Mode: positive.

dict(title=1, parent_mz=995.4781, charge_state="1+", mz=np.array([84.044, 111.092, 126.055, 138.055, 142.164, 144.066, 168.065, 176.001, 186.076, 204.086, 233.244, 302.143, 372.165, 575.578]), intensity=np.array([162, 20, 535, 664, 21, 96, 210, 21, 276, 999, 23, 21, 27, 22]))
Low-mass fragments fit 168.065 C8H10NO3+, 138.055 C7H8NO2+, 126.055 C6H8NO2+, 84.044 C4H6NO+. Possible markers: 84.044 (glutamate or glutamine fragment). RT 315 s.

dict(title=2, parent_mz=424.3623, charge_state="1+", mz=np.array([57.070, 71.086, 73.065, 85.101, 89.060, 133.086, 177.112, 183.217, 213.849, 239.148, 265.080, 272.759, 407.335, 412.280, 424.364]), intensity=np.array([190, 191, 34, 122, 782, 360, 31, 30, 28, 125, 28, 28, 999, 29, 122]), ann=["C4H9+", "C5H11+", "", "C6H13+", "", "", "", "", "", "C10H23O6+", "", "", "C22H47O6+ (NH3 lost)", "", "precursor"])
Likely Laureth-5, CCCCCCCCCCCCOCCOCCOCCOCCOCCO or a close isomer (C22H46O6, [M+NH4]+). RT 588 s.
Chance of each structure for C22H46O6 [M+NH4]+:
0.75 Laureth-5, CCCCCCCCCCCCOCCOCCOCCOCCOCCO
0.25 something else

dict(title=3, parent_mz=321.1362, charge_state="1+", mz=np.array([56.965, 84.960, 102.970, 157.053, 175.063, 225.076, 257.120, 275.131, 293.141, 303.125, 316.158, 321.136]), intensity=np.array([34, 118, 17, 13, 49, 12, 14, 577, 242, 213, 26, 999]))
Mass differences fit H2O to 303.125, CO to 293.141, CH2O2 to 275.131. Candidate ion formulas, none certain: C17H22ClN2O2+ (score 0.41, explains 60%); C14H25O6S+ (score 0.30, explains 57%). RT 414 s.

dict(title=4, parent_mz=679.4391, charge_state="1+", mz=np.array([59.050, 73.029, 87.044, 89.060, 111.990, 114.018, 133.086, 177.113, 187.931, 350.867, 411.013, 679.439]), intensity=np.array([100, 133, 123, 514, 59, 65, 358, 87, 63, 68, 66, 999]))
Low-mass fragments fit 133.086 C6H13O3+, 114.018 C4H4NO3+, 89.060 C4H9O2+, 87.044 C4H7O2+, 73.029 C3H5O2+, 59.050 C3H7O+. Possible markers: 133.086 (polyethylene glycol unit), 89.060 (polyethylene glycol unit). RT 443 s.

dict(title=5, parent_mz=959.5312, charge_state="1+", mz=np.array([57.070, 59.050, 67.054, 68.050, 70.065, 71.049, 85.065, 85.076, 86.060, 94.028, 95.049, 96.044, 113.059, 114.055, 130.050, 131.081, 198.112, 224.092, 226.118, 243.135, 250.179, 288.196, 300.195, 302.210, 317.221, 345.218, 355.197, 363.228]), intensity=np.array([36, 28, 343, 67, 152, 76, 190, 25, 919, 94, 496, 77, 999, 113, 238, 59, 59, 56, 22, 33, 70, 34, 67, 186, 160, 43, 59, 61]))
Low-mass fragments fit 131.081 C5H11N2O2+, 130.050 C5H8NO3+, 114.055 C5H8NO2+, 113.059 C6H9O2+, 96.044 C5H6NO+, 95.049 C6H7O+, 94.028 C5H4NO+, 86.060 C4H8NO+, 85.065 C5H9O+, 71.049 C4H7O+, 70.065 C4H8N+, 68.050 C4H6N+, 67.054 C5H7+. Possible markers: 70.065 (proline immonium). RT 359 s.

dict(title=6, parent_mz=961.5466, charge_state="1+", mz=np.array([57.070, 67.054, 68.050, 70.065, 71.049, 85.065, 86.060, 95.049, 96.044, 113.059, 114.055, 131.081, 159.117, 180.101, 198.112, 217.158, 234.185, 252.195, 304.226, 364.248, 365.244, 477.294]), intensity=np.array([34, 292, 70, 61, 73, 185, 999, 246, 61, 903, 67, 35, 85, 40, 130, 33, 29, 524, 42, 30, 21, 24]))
Low-mass fragments fit 159.117 C12H15+, 114.055 C5H8NO2+, 113.059 C6H9O2+, 96.044 C5H6NO+, 95.049 C6H7O+, 86.060 C4H8NO+, 85.065 C5H9O+, 71.049 C4H7O+, 70.065 C4H8N+, 68.050 C4H6N+, 67.054 C5H7+. RT 336 s.

dict(title=7, parent_mz=543.3641, charge_state="1+", mz=np.array([52.971, 68.035, 109.002, 143.019, 229.156, 287.689, 287.810, 405.749, 410.669, 495.343, 513.355, 543.365]), intensity=np.array([9, 10, 12, 11, 14, 11, 12, 13, 15, 100, 145, 999]), ann=["", "", "", "", "C14H22NaO+", "", "", "", "", "C30H48NaO4+ (CH4O2 lost)", "C30H50NaO5+ (CH2O lost)", "precursor"])
Tentative composition C31H52NaO6+. RT 418 s.

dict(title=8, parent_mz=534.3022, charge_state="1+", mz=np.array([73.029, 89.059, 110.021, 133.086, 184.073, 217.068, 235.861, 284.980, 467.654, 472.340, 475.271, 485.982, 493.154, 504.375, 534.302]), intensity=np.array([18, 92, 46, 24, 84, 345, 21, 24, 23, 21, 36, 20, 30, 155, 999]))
Low-mass fragments fit 133.086 C6H13O3+, 89.059 C4H9O2+, 73.029 C3H5O2+. Possible markers: 89.059 (polyethylene glycol unit). RT 442 s.

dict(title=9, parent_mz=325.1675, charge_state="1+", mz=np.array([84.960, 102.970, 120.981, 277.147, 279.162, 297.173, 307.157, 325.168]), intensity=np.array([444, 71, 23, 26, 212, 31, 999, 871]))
Likely calcium adduct ion: CaC16H29O4+. RT 404 s.

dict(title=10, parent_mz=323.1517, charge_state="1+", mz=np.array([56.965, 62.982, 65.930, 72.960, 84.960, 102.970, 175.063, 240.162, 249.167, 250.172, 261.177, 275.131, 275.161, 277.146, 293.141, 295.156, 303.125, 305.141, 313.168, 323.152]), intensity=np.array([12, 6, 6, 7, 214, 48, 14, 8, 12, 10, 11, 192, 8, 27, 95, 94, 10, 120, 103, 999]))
Mass differences fit H2O to 305.141, CO to 295.156, CH2O to 293.141, CH2O2 to 277.146. RT 449 s.

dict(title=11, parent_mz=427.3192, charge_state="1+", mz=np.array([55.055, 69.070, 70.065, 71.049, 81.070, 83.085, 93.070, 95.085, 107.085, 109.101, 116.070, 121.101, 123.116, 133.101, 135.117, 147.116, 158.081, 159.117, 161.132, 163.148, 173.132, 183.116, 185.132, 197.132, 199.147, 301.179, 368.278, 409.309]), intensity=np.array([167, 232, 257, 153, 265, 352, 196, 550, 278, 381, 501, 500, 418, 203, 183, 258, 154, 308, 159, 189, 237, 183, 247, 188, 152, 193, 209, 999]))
Mass differences fit H2O to 409.309. Low-mass fragments fit 173.132 C13H17+, 163.148 C12H19+, 161.132 C12H17+, 159.117 C12H15+, 158.081 C7H12NO3+, 147.116 C11H15+, 135.117 C10H15+, 133.101 C10H13+, 123.116 C9H15+, 121.101 C9H13+, 116.070 C5H10NO2+, 109.101 C8H13+, 107.085 C8H11+, 95.085 C7H11+, 93.070 C7H9+, 83.085 C6H11+, 81.070 C6H9+, 71.049 C4H7O+, 70.065 C4H8N+, 69.070 C5H9+, 55.055 C4H7+. Possible markers: 70.065 (proline immonium). RT 455 s.

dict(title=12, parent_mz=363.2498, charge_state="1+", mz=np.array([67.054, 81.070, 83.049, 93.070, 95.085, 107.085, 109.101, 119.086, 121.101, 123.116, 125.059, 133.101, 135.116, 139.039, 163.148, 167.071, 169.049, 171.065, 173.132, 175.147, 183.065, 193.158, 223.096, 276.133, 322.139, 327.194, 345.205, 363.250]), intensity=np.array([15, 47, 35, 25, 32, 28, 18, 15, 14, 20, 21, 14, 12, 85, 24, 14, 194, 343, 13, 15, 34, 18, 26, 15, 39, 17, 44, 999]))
Low-mass fragments fit 163.148 C12H19+, 139.039 C7H7O3+, 125.059 C7H9O2+, 123.116 C9H15+, 109.101 C8H13+, 107.085 C8H11+, 95.085 C7H11+, 93.070 C7H9+, 83.049 C5H7O+, 81.070 C6H9+. Candidate ion formulas, none certain: C20H36NaO4+ (score 0.08, explains 83%). RT 413 s.

dict(title=13, parent_mz=533.4911, charge_state="1+", mz=np.array([55.055, 57.034, 57.070, 67.054, 69.070, 71.086, 75.044, 81.070, 83.086, 93.070, 95.085, 97.101, 105.070, 107.085, 109.101, 111.117, 119.086, 121.101, 123.117, 133.101, 135.116, 137.132, 147.116, 149.132, 151.148, 163.148, 193.195, 533.492]), intensity=np.array([59, 52, 47, 126, 157, 30, 34, 203, 98, 72, 241, 82, 35, 65, 168, 28, 29, 83, 102, 33, 56, 47, 29, 45, 27, 34, 23, 999]), ann=["C4H7+", "C3H5O+", "C4H9+", "C5H7+", "C5H9+", "C5H11+", "C3H7O2+", "C6H9+", "C6H11+", "C7H9+", "C7H11+", "C7H13+", "C8H9+", "C8H11+", "C8H13+", "C8H15+", "C9H11+", "C9H13+", "C9H15+", "C10H13+", "C10H15+", "C10H17+", "C11H15+", "C11H17+", "C11H19+", "C12H19+", "C14H25+", "precursor"])
C35H65O3+; most likely C35H64O3 as [M+H]+. No structure assigned. RT 642 s.

dict(title=14, parent_mz=420.3307, charge_state="1+", mz=np.array([62.946, 80.948, 85.076, 121.057, 122.152, 123.021, 171.138, 192.949, 249.796, 258.832, 303.835, 315.159, 379.200, 379.669]), intensity=np.array([73, 76, 63, 65, 70, 75, 999, 68, 78, 87, 82, 160, 111, 83]), ann=["", "", "", "", "", "", "C10H19O2+", "", "", "", "", "", "", ""])
Tentative composition C22H46NO6+. RT 616 s.
Chance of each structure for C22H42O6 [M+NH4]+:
0.12 Triethylene glycol bis(2-ethylhexanoate), CCCCC(CC)C(=O)OCCOCCOCCOC(=O)C(CC)CCCC
0.88 something else

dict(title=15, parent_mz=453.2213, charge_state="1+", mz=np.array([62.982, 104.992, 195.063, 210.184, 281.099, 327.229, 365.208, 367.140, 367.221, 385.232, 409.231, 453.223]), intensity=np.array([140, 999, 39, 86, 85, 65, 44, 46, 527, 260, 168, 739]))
Mass differences fit CO2 to 409.231, C3H2O3 to 367.221. RT 472 s.

dict(title=16, parent_mz=509.3206, charge_state="1+", mz=np.array([57.070, 59.049, 67.054, 68.050, 70.065, 71.049, 82.065, 85.065, 86.060, 95.049, 100.075, 113.059, 114.055, 128.070, 146.081, 159.117, 198.112, 217.159, 252.195, 258.133, 304.226, 362.232, 364.248, 379.260, 397.269, 509.321]), intensity=np.array([31, 13, 199, 57, 13, 62, 14, 165, 161, 94, 17, 624, 25, 112, 39, 25, 48, 13, 146, 28, 27, 44, 48, 14, 42, 999]), ann=["C4H9+", "", "C5H7+", "C4H6N+", "", "C4H7O+", "", "C5H9O+", "C4H8NO+", "C6H7O+", "", "C6H9O2+", "", "C6H10NO2+", "C6H12NO3+", "", "C10H16NO3+", "", "C15H26NO2+", "C12H20NO5+", "C19H30NO2+", "C21H32NO4+", "C21H34NO4+", "", "C21H37N2O5+", "precursor"])
C27H45N2O7+; most likely C27H44N2O7 as [M+H]+. No structure assigned. RT 357 s.

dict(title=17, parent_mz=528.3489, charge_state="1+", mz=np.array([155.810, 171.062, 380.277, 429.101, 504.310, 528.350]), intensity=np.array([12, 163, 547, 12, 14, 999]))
Candidate ion formulas, none certain: C26H51NNaO8+ (score 0.17, explains 68%). RT 331 s.

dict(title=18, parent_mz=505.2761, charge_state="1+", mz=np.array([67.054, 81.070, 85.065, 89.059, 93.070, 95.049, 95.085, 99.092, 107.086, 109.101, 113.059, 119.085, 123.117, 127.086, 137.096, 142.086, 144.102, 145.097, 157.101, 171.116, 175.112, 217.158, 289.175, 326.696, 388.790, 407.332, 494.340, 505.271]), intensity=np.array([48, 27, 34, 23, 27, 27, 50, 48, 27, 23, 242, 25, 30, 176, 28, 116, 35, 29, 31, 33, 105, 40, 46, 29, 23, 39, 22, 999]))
Low-mass fragments fit 171.116 C13H15+, 157.101 C12H13+, 144.102 C7H14NO2+, 142.086 C7H12NO2+, 137.096 C9H13O+, 127.086 C6H11N2O+, 119.085 C9H11+, 113.059 C6H9O2+, 109.101 C8H13+, 107.086 C8H11+, 99.092 C5H11N2+, 95.085 C7H11+, 95.049 C6H7O+, 93.070 C7H9+, 89.059 C4H9O2+, 85.065 C5H9O+, 81.070 C6H9+, 67.054 C5H7+. RT 382 s.

dict(title=19, parent_mz=507.3050, charge_state="1+", mz=np.array([57.070, 67.054, 68.050, 70.065, 71.049, 85.065, 86.060, 95.049, 113.059, 114.055, 128.070, 130.086, 144.065, 146.081, 232.169, 250.179, 252.195, 256.117, 300.194, 302.210, 317.221, 360.216, 362.231, 363.226, 377.243, 395.252, 475.279, 507.305]), intensity=np.array([44, 235, 65, 105, 69, 218, 108, 132, 900, 61, 341, 65, 175, 97, 29, 39, 62, 33, 41, 113, 130, 98, 79, 35, 440, 61, 31, 999]), ann=["C4H9+", "C5H7+", "C4H6N+", "C4H8N+", "C4H7O+", "C5H9O+", "C4H8NO+", "C6H7O+", "C6H9O2+", "C5H8NO2+", "C6H10NO2+", "C6H12NO2+", "C6H10NO3+", "C6H12NO3+", "", "C15H24NO2+", "C15H26NO2+", "", "C19H26NO2+", "C19H28NO2+", "C19H29N2O2+", "C21H30NO4+", "C21H32NO4+", "", "C21H33N2O4+", "C21H35N2O5+", "", "precursor"])
Tentative composition C27H43N2O7+. RT 411 s.

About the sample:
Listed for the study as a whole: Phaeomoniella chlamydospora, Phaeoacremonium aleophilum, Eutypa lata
Mass spectrometer: Q Exactive
Material: fungal culture extract
Title: Fungal Siderophores
